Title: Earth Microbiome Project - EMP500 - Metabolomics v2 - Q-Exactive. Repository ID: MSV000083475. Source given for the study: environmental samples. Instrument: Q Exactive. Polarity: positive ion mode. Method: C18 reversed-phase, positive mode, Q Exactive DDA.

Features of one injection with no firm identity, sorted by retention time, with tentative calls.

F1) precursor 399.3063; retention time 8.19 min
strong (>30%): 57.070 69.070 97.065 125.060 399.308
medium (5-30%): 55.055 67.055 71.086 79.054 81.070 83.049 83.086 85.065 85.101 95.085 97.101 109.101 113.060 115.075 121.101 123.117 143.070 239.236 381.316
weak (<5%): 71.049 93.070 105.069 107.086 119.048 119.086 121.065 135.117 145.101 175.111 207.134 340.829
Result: By mass alone: 143.070 C7H11O3+, 125.060 C7H9O2+, 123.117 C9H15+, 121.101 C9H13+, 115.075 C6H11O2+, 113.060 C6H9O2+, 109.101 C8H13+, 97.101 C7H13+, 97.065 C6H9O+, 95.085 C7H11+, 85.101 C6H13+, 85.065 C5H9O+, 83.086 C6H11+, 83.049 C5H7O+, 81.070 C6H9+, 79.054 C6H7+, 71.086 C5H11+, 69.070 C5H9+, 67.055 C5H7+, 57.070 C4H9+, 55.055 C4H7+.

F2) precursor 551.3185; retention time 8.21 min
strong (>30%): 551.317 [C28H48NaO9+ (precursor)]
medium (5-30%): 449.249 [C23H38NaO7+] 477.247 [C24H38NaO8+]
weak (<5%): 92.906 109.101 [C8H13+] 133.151 148.964 167.108 234.999 393.187 [C19H30NaO7+] 405.400 421.181 421.804 451.267 [C23H40NaO7+] 538.067
Result: Likely formula C28H48O9 ([M+Na]+, ion C28H48NaO9+). This ion alone may not settle the call. Confidence 0.80.

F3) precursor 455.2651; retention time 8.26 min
strong (>30%): 177.055 [C10H9O3+] 179.070 [C10H11O3+] 223.060 [C11H11O5+] 251.055 269.066 [C12H13O7+]
medium (5-30%): 57.070 [C4H9+] 81.070 [C6H9+] 95.085 [C7H11+] 97.065 [C6H9O+] 151.075 [C9H11O2+] 169.050 [C8H9O4+] 195.065 [C10H11O4+] 197.081 [C10H13O4+] 205.050 [C11H9O4+] 207.065 [C11H11O4+] 233.044 [C12H9O5+] 241.071 [C11H13O6+] 279.121 297.133 [C15H21O6+] 307.117 325.126 437.343
weak (<5%): 69.034 69.070 [C5H9+] 83.086 93.070 [C7H9+] 107.085 [C8H11+] 109.101 121.101 135.117 141.054 145.101 149.060 [C9H9O2+] 151.039 251.128 319.225
Result: Tentative composition C24H39O8+. Confidence 0.50.

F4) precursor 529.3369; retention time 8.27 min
strong (>30%): 177.055 [C10H9O3+] 179.071 [C10H11O3+] 223.060 [C11H11O5+] 251.055 [C12H11O6+] 269.065 [C12H13O7+]
medium (5-30%): 57.070 [C4H9+] 69.070 [C5H9+] 90.870 97.065 [C6H9O+] 133.101 [C10H13+] 151.076 [C9H11O2+] 195.065 [C10H11O4+] 197.081 [C10H13O4+] 205.050 [C11H9O4+] 207.065 [C11H11O4+] 233.045 [C12H9O5+] 241.071 [C11H13O6+] 278.076 279.123 [C15H19O5+] 307.118 325.128 421.099
weak (<5%): 56.087 81.070 [C6H9+] 89.060 [C4H9O2+] 96.994 362.262
Result: Tentative composition C28H49O9+. This ion alone may not settle the call. Confidence 0.86.

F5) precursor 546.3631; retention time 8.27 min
strong (>30%): 223.060 [C11H11O5+] 251.055 [C12H11O6+] 269.066 [C12H13O7+] 325.128
medium (5-30%): 177.055 [C10H9O3+] 179.069 [C10H11O3+] 195.065 [C10H11O4+] 205.050 [C11H9O4+] 207.065 [C11H11O4+] 233.044 [C12H9O5+] 241.070 [C11H13O6+] 279.123 [C15H19O5+] 297.134 [C15H21O6+] 307.117 381.190
weak (<5%): 57.070 [C4H9+] 89.997 102.073 109.136 151.076 [C9H11O2+] 169.049 252.803 447.350
Result: Likely formula C28H48O9 ([M+NH4]+, ion C28H52NO9+). Confidence 0.87.

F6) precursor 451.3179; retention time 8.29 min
strong (>30%): 81.070 [C6H9+] 95.085 [C7H11+] 109.101 [C8H13+] 283.264 [C18H35O2+] 284.266 343.224 [C20H32NaO3+]
medium (5-30%): 55.055 [C4H7+] 57.070 [C4H9+] 67.055 [C5H7+] 71.086 [C5H11+] 74.953 79.054 [C6H7+] 83.050 [C5H7O+] 83.086 [C6H11+] 93.070 [C7H9+] 95.049 [C6H7O+] 107.086 [C8H11+] 117.982 121.101 [C9H13+] 123.080 [C8H11O+] 125.061 [C7H9O2+] 133.100 [C10H13+] 135.117 [C10H15+] 143.070 [C7H11O3+] 146.080 149.097 [C10H13O+] 149.134 159.117 [C12H15+] 161.133 [C12H17+] 175.149 [C13H19+] 177.163 [C13H21+] 189.164 [C14H21+] 215.181 253.197 391.336 433.309
Result: Likely formula C28H44O3 ([M+Na]+, ion C28H44NaO3+). This ion alone may not settle the call. Confidence 0.75.

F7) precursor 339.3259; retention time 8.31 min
strong (>30%): 55.055 [C4H7+] 57.070 [C4H9+] 67.054 [C5H7+] 69.070 [C5H9+] 71.086 [C5H11+] 81.070 [C6H9+] 83.086 [C6H11+] 85.101 [C6H13+] 95.085 [C7H11+] 97.101 [C7H13+] 107.085 [C8H11+] 109.101 [C8H13+] 121.101 [C9H13+] 123.117 [C9H15+] 135.117 [C10H15+] 149.133 [C11H17+] 303.305 [C22H39+]
medium (5-30%): 57.034 [C3H5O+] 93.070 [C7H9+] 97.065 [C6H9O+] 111.080 [C7H11O+] 111.117 [C8H15+] 125.096 [C8H13O+] 125.133 [C9H17+] 137.132 [C10H17+] 139.111 [C9H15O+] 153.127 [C10H17O+] 163.148 [C12H19+] 167.143 [C11H19O+] 177.164 [C13H21+] 181.158 [C12H21O+] 191.179 195.175 [C13H23O+] 205.196 321.256 321.316 [C22H41O+]
Result: Tentatively 8-hydroxydocosanoic acid, CCCCCCCCCCCCCCC(O)CCCCCCC(=O)O or a related isomer (C22H44O3, [M+H-H2O]+). Likely class: Fatty Acyls. Confidence 0.51.

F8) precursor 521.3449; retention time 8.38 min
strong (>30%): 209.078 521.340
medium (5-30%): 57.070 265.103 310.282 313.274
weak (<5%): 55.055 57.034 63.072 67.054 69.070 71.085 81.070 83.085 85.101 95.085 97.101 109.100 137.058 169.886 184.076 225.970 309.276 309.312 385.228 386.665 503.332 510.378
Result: By mass alone: 71.085 C5H11+, 57.070 C4H9+.

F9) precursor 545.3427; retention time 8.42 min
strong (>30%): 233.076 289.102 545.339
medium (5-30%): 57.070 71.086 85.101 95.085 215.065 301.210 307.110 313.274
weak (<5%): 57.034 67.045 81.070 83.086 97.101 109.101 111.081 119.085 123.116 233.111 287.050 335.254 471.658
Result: By mass alone: 109.101 C8H13+, 95.085 C7H11+, 85.101 C6H13+, 81.070 C6H9+, 71.086 C5H11+, 57.070 C4H9+.

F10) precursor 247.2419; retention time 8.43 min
strong (>30%): 124.087 247.242 [C18H31+ (precursor)]
medium (5-30%): 67.055 [C5H7+] 69.070 [C5H9+] 79.054 [C6H7+] 81.070 [C6H9+] 83.086 [C6H11+] 93.070 [C7H9+] 95.085 [C7H11+] 107.085 [C8H11+] 109.101 [C8H13+] 121.101 [C9H13+] 135.117 [C10H15+] 149.132 [C11H17+] 163.148 [C12H19+] 177.164 [C13H21+] 187.148
weak (<5%): 55.055 57.070 71.086 83.060 91.054 97.101 123.117 [C9H15+] 131.085 137.133 145.101 148.087 151.148 159.117 165.114 165.164 189.114 191.179 [C14H23+] 205.195 206.140
Result: The ion is C18H31+. Confidence 1.00.
Structure candidates, most likely first: 16% octadeca-7,9,12-trien-6-ol, CCCCCC=CCC=CC=CC(O)CCCCC as [M+H-H2O]+ | 8% octadeca-9,12,15-trien-8-ol, CCC=CCC=CCC=CC(O)CCCCCCC as [M+H-H2O]+ | 6% octadeca-3,6,9,12-tetraene, CCC=CCC=CCC=CCC=CCCCCC as [M+H]+ | 70% none of these

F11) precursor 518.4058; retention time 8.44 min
strong (>30%): 97.101 [C7H13+] 125.096 [C8H13O+] 189.112 [C9H17O4+] 227.128 [C12H19O4+] 245.138 [C12H21O5+] 313.274 [C19H37O3+] 483.367 [C28H51O6+]
medium (5-30%): 55.055 [C4H7+] 57.034 [C3H5O+] 57.070 [C4H9+] 67.055 [C5H7+] 71.086 [C5H11+] 81.070 [C6H9+] 83.086 [C6H11+] 85.101 [C6H13+] 95.085 [C7H11+] 107.086 [C8H11+] 109.101 [C8H13+] 123.117 [C9H15+] 135.080 [C9H11O+] 171.102 [C9H15O3+]
weak (<5%): 69.034 69.070 [C5H9+] 79.054 85.065 89.060 93.070 103.075 137.133 143.106 153.091 [C9H13O2+] 239.237 [C16H31O+] 257.248 317.172 318.176 328.034
Result: Tentative composition C28H56NO7+.

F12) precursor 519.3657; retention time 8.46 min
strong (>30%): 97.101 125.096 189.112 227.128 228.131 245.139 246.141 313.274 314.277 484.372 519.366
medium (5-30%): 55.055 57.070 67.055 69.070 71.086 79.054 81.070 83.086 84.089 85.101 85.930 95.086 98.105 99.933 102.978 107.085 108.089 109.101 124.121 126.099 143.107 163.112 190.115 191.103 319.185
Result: By mass alone: 163.112 C11H15O+, 125.096 C8H13O+, 109.101 C8H13+, 107.085 C8H11+, 97.101 C7H13+, 95.086 C7H11+, 85.101 C6H13+, 83.086 C6H11+, 81.070 C6H9+, 79.054 C6H7+, 71.086 C5H11+, 69.070 C5H9+, 67.055 C5H7+, 57.070 C4H9+, 55.055 C4H7+.

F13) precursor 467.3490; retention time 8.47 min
strong (>30%): 467.348 [C29H48NaO3+ (precursor)]
medium (5-30%): 55.055 [C4H7+] 67.055 [C5H7+] 69.070 [C5H9+] 71.086 [C5H11+] 79.054 [C6H7+] 81.070 [C6H9+] 83.086 [C6H11+] 83.090 95.086 [C7H11+] 97.101 [C7H13+] 107.085 [C8H11+] 109.101 [C8H13+] 111.081 [C7H11O+] 121.101 [C9H13+] 125.096 [C8H13O+] 135.117 [C10H15+] 149.132 [C11H17+]
weak (<5%): 57.070 [C4H9+]
Result: Likely formula C29H48O3 ([M+Na]+, ion C29H48NaO3+). This ion alone may not settle the call. Confidence 0.75.

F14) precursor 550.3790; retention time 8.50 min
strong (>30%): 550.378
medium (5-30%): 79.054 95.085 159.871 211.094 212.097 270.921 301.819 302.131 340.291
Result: Tentative composition C30H54NaO7+. The selected precursor is its M+1 isotope peak.

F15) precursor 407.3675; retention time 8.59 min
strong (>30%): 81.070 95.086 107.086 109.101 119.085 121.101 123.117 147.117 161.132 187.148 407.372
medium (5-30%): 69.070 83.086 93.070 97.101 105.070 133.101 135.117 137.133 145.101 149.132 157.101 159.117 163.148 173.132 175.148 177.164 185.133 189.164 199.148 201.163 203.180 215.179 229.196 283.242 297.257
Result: Candidate ion formulas, none certain: C30H47+ (100% of fragment height). Under C30H47+: fragments: 297.257 C22H33+, 283.242 C21H31+, 229.196 C17H25+, 215.179 C16H23+, 203.180 C15H23+, 201.163 C15H21+, 199.148 C15H19+, 189.164 C14H21+, 187.148 C14H19+, 185.133 C14H17+, 177.164 C13H21+, 175.148 C13H19+, 173.132 C13H17+, 163.148 C12H19+, 161.132 C12H17+, 159.117 C12H15+, 157.101 C12H13+, 149.132 C11H17+, 147.117 C11H15+, 145.101 C11H13+, 137.133 C10H17+, 135.117 C10H15+, 133.101 C10H13+, 123.117 C9H15+, 121.101 C9H13+, 119.085 C9H11+, 109.101 C8H13+, 107.086 C8H11+, 105.070 C8H9+, 97.101 C7H13+, 95.086 C7H11+, 93.070 C7H9+, 83.086 C6H11+, 81.070 C6H9+, 69.070 C5H9+.

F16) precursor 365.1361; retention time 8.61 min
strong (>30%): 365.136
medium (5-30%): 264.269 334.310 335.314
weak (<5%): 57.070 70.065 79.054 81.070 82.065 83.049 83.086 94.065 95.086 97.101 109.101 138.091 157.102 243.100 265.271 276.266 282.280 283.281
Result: By mass alone: 138.091 C8H12NO+, 109.101 C8H13+, 97.101 C7H13+, 95.086 C7H11+, 94.065 C6H8N+, 83.086 C6H11+, 82.065 C5H8N+, 81.070 C6H9+, 79.054 C6H7+, 70.065 C4H8N+, 57.070 C4H9+.
